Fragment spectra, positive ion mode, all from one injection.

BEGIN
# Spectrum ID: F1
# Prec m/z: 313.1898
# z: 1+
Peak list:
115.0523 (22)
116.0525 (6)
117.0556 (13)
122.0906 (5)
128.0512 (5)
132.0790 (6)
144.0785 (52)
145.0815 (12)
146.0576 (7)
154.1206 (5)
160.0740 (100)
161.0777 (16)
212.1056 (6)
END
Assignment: Ion formula probably C19H25N2O2+. This scan alone may not settle the call. Some main peaks are unassigned, so the spectrum may be mixed. RT 13.1 min.

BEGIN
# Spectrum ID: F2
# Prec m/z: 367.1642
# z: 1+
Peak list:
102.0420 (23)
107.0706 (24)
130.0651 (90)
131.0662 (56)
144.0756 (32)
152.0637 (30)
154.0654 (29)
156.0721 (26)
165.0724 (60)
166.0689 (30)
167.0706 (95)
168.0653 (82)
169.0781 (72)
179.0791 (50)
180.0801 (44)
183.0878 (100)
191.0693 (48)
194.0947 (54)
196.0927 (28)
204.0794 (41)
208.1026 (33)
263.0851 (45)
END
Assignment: Fragments with one fitting formula: 168.0653 C8H10NO3+, 130.0651 C9H8N+. RT 13.2 min.

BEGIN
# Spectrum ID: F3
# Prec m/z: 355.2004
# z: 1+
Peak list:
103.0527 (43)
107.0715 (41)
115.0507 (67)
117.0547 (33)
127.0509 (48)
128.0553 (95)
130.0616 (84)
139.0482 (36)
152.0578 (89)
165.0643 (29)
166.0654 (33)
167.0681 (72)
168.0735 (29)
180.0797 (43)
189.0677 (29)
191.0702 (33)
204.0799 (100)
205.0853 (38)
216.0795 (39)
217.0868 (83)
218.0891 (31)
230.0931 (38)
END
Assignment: Ion formula probably C21H27N2O3+. This scan alone may not settle the call. RT 13.0 min.

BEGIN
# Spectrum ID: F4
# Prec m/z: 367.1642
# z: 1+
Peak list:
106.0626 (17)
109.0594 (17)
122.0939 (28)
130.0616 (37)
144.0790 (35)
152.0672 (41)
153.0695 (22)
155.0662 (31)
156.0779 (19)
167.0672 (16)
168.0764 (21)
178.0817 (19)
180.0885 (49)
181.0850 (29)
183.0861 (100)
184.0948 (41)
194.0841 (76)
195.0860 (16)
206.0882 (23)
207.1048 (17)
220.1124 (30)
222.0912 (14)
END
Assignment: Fragments with one fitting formula: 168.0764 C7H10N3O2+, 153.0695 C12H9+. RT 13.1 min.

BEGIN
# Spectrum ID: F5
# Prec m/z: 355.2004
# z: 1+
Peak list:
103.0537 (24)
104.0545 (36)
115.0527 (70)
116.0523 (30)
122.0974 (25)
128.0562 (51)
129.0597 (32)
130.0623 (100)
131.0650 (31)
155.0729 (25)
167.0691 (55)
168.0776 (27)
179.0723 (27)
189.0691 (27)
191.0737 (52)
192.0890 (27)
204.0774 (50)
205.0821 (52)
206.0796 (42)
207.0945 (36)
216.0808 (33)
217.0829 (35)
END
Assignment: Ion formula probably C21H27N2O3+. This scan alone may not settle the call. RT 13.1 min.

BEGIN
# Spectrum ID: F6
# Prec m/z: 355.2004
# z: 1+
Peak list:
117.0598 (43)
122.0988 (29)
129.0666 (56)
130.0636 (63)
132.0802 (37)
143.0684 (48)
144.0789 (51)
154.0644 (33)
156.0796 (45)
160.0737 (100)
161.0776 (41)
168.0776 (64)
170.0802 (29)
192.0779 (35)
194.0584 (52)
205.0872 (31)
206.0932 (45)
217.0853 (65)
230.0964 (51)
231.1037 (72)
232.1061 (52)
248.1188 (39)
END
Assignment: Ion formula probably C21H27N2O3+. This scan alone may not settle the call. RT 13.1 min.

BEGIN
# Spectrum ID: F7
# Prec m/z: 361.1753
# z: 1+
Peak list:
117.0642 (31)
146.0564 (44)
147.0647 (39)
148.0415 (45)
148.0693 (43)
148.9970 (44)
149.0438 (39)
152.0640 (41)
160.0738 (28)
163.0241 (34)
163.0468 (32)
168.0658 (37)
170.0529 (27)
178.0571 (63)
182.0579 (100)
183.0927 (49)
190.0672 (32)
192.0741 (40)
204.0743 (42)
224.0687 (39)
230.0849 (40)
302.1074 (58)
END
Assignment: Fragments with one fitting formula: 149.0438 C5H9O5+, 147.0647 C6H11O4+. RT 13.2 min.

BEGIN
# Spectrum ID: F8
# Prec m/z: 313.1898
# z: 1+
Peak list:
103.0506 (4) C3H7N2O2+
106.0621 (10)
115.0530 (100) C9H7+
116.0574 (14)
117.0555 (27)
118.0630 (8)
127.0512 (9)
128.0553 (10)
129.0615 (6)
130.0633 (19)
131.0682 (12)
132.0782 (8)
133.0538 (5)
142.0627 (4)
143.0697 (15)
144.0759 (13)
154.0651 (8) C11H8N+
155.0683 (5)
159.0679 (5)
165.0644 (6) C8H9N2O2+
167.0727 (11) C12H9N+•
170.0574 (5)
END
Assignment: Ion formula probably C19H25N2O2+. Estimated probability 0.78. RT 13.1 min.

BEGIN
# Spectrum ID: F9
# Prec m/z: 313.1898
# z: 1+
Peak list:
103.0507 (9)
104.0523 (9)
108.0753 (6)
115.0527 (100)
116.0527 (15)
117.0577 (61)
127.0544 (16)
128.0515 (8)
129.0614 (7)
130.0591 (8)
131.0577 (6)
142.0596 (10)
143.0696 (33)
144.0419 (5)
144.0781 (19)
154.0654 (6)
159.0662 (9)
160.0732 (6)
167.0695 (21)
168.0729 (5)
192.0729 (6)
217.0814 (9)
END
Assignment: Ion formula probably C19H25N2O2+. Some main peaks are unassigned, so the spectrum may be mixed. RT 13.2 min.

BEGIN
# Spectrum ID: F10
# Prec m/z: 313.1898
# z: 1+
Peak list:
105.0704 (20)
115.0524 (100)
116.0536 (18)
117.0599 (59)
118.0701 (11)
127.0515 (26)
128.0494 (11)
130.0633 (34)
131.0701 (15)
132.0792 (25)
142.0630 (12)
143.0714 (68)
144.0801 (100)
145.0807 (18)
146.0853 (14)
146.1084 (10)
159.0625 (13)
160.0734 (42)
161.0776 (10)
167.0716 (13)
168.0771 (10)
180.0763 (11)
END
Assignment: Ion formula probably C19H25N2O2+. Some main peaks are unassigned, so the spectrum may be mixed. RT 13.2 min.

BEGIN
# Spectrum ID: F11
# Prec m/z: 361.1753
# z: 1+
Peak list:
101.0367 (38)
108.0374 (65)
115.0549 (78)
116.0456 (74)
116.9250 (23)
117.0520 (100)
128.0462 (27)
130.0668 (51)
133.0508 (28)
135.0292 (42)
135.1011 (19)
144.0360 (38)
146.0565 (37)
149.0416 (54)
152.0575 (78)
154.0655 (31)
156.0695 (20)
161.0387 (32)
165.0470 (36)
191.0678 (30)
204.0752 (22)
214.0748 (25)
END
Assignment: Fragments with one fitting formula: 135.1011 C6H15O3+, 135.0292 C5H3N4O+, 133.0508 C6H5N4+. RT 13.2 min.

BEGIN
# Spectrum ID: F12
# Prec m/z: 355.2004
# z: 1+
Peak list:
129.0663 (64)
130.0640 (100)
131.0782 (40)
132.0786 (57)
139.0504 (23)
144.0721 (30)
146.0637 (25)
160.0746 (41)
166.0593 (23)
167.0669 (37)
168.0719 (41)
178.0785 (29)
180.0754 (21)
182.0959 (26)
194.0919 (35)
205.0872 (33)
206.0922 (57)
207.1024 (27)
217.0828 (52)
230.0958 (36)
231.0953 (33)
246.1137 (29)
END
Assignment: Ion formula probably C21H27N2O3+. This scan alone may not settle the call. RT 13.1 min.

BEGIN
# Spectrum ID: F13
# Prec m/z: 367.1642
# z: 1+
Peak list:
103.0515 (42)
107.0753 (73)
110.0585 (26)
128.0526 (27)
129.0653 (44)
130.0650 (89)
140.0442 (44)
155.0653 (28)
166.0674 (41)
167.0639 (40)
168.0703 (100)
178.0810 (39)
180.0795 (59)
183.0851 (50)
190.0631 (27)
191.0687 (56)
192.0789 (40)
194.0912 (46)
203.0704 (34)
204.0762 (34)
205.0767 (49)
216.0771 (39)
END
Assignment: Fragments with one fitting formula: 130.0650 C9H8N+, 129.0653 C5H9N2O2+. RT 13.2 min.

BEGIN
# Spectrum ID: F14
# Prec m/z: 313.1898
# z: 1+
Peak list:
115.0528 (100) C9H7+
116.0533 (13)
117.0563 (46) C8H7N+•
118.0682 (6)
127.0526 (19)
128.0527 (8)
129.0652 (8) C5H9N2O2+
130.0645 (8) C9H8N+
131.0707 (15)
132.0791 (14)
142.0614 (8)
143.0709 (8)
144.0776 (36)
146.0596 (11) C9H8NO+
159.0650 (12)
160.0739 (40)
161.0759 (8)
167.0765 (6)
183.0673 (6)
196.0754 (7) C13H10NO+
204.0809 (6)
210.0853 (6)
END
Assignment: Ion formula probably C19H25N2O2+. Estimated probability 0.65. RT 13.1 min.

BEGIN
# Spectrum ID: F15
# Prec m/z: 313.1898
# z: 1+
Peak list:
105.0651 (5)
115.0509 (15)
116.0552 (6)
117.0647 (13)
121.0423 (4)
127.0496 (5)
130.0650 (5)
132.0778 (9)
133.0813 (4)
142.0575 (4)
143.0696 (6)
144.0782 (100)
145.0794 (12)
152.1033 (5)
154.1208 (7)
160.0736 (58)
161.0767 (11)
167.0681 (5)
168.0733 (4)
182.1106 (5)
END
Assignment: Ion formula probably C19H25N2O2+. This scan alone may not settle the call. Some main peaks are unassigned, so the spectrum may be mixed. RT 13.2 min.

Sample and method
Organism or sample type: Mostuea brunonis
Instrument: Agilent 6530 QTOF
Preparation in this study: Stem alkaloid extract analysed on an Agilent 6530 QTOF.
Material: stem
Extract: alkaloid extract
Method: Agilent 6530 QTOF
Dataset: Mostuea brunonis stem alkaloid extract
Repository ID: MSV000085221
